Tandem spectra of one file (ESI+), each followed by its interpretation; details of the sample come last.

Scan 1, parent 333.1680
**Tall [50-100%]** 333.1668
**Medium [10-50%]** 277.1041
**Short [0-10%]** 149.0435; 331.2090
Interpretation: Tentative composition C17H26NaO5+. Confidence 0.90. tR 326 s.
Peak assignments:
149.0435 C5H9O5+ loss of C12H17Na
277.1041 C13H18NaO5+ loss of C4H8
333.1668 C17H26NaO5+ precursor

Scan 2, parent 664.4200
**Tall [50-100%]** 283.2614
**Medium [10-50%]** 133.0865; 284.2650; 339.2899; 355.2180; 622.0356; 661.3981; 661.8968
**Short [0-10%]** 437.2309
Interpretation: Formula candidates: C33H63NO10P+, score 0.20. tR 446 s.

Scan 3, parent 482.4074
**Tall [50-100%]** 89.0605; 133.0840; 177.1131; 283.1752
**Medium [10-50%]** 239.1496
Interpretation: C25H56NO7+; most likely C25H52O7 as [M+NH4]+. No structure assigned. Class: Organooxygen compounds. Confidence 0.98. tR 459 s.
Structure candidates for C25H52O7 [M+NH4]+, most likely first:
CCCCCCCCCCCCCOCCOCCOCCOCCOCCOCCO, p=0.50
something else, p=0.50
Peak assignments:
239.1496 C10H23O6+
283.1752 C12H27O7+ loss of C13H29N

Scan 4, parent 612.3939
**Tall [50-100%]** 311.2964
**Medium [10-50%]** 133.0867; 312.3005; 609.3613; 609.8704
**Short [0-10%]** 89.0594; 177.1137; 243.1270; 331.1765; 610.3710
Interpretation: Small ions: 89.0594 C4H9O2+. tR 494 s.

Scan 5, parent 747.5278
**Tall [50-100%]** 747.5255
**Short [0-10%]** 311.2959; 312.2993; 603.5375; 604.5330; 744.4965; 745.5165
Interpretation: Tentative composition C38H76NaO12+. This ion alone may not settle the call. tR 535 s.

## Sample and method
Sample origin: Leptospira
Acquired on: maXis
Run details: strain: Paris; method: C18 LC-MS/MS positive mode, maXis; medium: minimal medium
Dataset: Leptospira-media-test
